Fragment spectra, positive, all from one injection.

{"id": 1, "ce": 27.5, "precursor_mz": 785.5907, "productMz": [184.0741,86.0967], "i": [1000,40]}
Ion formula probably C42H84NNaO8P+. The selected precursor is its M+1 isotope peak. Estimated probability 0.78. The spectrum may be mixed. Eluted at 13.3 min.

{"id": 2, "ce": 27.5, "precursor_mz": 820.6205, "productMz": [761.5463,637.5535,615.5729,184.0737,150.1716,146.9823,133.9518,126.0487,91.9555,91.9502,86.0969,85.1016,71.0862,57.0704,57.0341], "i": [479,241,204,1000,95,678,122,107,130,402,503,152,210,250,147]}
Likely formula C48H86NO7P ([M+H]+, ion C48H87NO7P+). Likely class: Glycerophospholipids. This scan alone may not settle the call. Estimated probability 0.78. Eluted at 13.3 min.

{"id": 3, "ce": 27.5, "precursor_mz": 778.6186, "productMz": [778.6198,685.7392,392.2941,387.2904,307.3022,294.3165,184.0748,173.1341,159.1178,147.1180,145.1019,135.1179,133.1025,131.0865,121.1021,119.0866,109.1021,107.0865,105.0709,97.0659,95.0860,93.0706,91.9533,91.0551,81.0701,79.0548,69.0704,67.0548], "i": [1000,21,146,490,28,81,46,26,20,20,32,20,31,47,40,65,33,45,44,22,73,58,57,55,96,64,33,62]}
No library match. No confident formula. Fragments with one fitting formula: 119.0866 C9H11+, 95.0860 C7H11+, 81.0701 C6H9+. The spectrum may be mixed. Eluted at 13.4 min.

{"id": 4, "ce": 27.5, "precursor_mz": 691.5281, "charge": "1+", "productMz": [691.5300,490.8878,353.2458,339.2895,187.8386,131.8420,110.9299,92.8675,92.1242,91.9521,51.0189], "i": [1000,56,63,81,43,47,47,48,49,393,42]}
Likely inorganic or metal-containing ion. Estimated probability 0.65. Eluted at 13.3 min.

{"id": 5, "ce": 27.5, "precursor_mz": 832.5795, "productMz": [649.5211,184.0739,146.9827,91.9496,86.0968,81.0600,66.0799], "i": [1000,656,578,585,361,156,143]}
Likely formula C46H84NO8P ([M+Na]+, ion C46H84NNaO8P+). Likely class: Glycerophospholipids. This scan alone may not settle the call. Estimated probability 0.90. Eluted at 13.2 min.

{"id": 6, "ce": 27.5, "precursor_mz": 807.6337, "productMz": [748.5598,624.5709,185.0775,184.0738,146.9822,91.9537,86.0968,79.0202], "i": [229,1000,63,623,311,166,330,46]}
Peaks explained: 146.9822 C2H5NaO4P+, 86.0968 C5H12N+. Tentatively the lipid SM 40:2;O2 (C45H89N2O6P, [M+Na]+). Estimated probability 0.51. Eluted at 13.2 min.

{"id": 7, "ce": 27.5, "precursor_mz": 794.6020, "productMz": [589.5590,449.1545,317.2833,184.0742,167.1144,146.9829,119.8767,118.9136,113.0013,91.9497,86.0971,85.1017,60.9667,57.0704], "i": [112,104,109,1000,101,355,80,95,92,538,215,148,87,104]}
Likely formula C46H84NO7P ([M+H]+, ion C46H85NO7P+). This scan alone may not settle the call. Estimated probability 0.80. Eluted at 13.2 min.

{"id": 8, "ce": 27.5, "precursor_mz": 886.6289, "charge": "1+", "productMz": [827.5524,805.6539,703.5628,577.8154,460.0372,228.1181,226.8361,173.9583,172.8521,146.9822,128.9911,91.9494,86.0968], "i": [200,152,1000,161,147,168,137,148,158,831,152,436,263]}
Likely formula C50H90NO8P ([M+Na]+, ion C50H90NNaO8P+). Likely class: Glycerophospholipids. Estimated probability 0.87. Eluted at 13.2 min.

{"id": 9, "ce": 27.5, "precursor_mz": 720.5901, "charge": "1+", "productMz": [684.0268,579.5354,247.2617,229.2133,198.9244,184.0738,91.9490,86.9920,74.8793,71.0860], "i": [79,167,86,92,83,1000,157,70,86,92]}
Fragment formulas: 579.5354 C37H71O4+, 184.0738 C5H15NO4P+, 71.0860 C5H11+. Likely formula C40H82NO7P ([M+H]+, ion C40H83NO7P+). Likely class: Glycerophospholipids. Estimated probability 0.80. The spectrum may be mixed. Eluted at 13.3 min.

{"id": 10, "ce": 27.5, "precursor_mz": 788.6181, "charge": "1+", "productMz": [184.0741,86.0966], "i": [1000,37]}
Likely formula C44H86NO8P ([M+H]+, ion C44H87NO8P+). Likely class: Glycerophospholipids. Estimated probability 0.89. Eluted at 13.2 min.

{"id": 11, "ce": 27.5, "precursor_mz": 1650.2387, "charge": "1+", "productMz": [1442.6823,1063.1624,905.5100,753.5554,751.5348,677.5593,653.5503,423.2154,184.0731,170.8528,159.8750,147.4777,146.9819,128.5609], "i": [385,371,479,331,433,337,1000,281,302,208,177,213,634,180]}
Ion formula probably C92H176N2NaO16P2+. This ion alone may not settle the call. Much of the strong signal is not assigned to this ion. Eluted at 13.3 min.

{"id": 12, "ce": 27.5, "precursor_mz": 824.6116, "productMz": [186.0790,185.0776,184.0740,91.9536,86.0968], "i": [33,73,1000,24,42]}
Likely formula C47H86NO8P ([M+H]+, ion C47H87NO8P+). Likely class: Glycerophospholipids. This scan alone may not settle the call. Estimated probability 0.92. The spectrum may be mixed. Eluted at 13.2 min.

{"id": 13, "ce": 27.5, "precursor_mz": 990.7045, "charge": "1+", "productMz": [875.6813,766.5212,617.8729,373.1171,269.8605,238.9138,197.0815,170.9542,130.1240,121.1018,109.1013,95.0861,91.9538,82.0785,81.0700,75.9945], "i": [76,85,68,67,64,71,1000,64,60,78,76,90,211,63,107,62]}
Peaks explained: 197.0815 C10H13O4+, 95.0861 C7H11+, 81.0700 C6H9+. Ion formula probably C60H96NO10+. Estimated probability 0.66. Eluted at 13.3 min.
Structure candidates for C60H92O10 [M+NH4]+, most likely first: COc1c(O)c(C)c(CC=C(C)CCC=C(C)CCC=C(C)CCC=C(C)CCC=C(C)CCC=C(C)CCC=C(C)CCC=C(C)CCC=C(C)C)c(OC2OC(C(=O)O)C(O)C(O)C2O)c1OC (in silico) (0.14) | COc1c(O)c(CC=C(C)CCC=C(C)CCC=C(C)CCC=C(C)CCC=C(C)CCC=C(C)CCC=C(C)CCC=C(C)CCC=C(C)C)c(C)c(OC2OC(C(=O)O)C(O)C(O)C2O)c1OC (in silico) (0.03) | not listed (0.83)

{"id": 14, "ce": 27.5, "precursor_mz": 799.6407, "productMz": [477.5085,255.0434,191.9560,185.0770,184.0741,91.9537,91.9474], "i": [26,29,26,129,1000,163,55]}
[M+H]+ of PC O-38:3, C46H88NO7P. The selected precursor is its M+1 isotope peak. Estimated probability 0.92. Eluted at 13.3 min.

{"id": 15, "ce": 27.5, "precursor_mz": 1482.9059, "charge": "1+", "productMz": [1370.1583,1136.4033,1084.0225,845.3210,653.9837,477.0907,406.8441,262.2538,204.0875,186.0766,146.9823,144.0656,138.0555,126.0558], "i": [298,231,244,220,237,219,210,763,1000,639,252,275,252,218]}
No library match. No confident formula. Fragments with one fitting formula: 144.0656 C6H10NO3+, 126.0558 C6H8NO2+. Eluted at 13.3 min.

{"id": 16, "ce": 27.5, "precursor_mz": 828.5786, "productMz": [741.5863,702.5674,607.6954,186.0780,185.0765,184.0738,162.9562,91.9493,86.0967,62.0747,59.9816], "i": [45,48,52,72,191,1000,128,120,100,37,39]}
Ion formula probably C43H84NNaO10P+. This ion alone may not settle the call. Estimated probability 0.66. Eluted at 13.2 min.

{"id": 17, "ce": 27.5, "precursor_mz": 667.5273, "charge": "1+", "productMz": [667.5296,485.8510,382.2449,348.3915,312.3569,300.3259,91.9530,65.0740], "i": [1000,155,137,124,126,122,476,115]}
Ion formula probably C41H72NaO5+. This ion alone may not settle the call. Eluted at 13.3 min.

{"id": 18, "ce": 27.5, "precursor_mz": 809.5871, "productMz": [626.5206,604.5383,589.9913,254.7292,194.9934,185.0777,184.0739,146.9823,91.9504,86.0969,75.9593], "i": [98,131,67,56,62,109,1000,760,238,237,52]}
Ion formula probably C44H84NNaO8P+. Likely class: Glycerophospholipids. The selected precursor is its M+1 isotope peak. Estimated probability 0.66. Eluted at 13.2 min.

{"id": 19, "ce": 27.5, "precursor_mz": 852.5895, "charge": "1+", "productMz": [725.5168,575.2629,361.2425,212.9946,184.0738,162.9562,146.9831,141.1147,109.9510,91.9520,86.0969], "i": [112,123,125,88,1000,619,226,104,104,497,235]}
Probably PC 38:2, C46H88NO8P, as [M+K]+. This ion alone may not settle the call. Estimated probability 0.81. Eluted at 13.3 min.

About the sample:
Acquired on: Thermo Q Exactive Orbitrap
Run type: pooled QC
Sample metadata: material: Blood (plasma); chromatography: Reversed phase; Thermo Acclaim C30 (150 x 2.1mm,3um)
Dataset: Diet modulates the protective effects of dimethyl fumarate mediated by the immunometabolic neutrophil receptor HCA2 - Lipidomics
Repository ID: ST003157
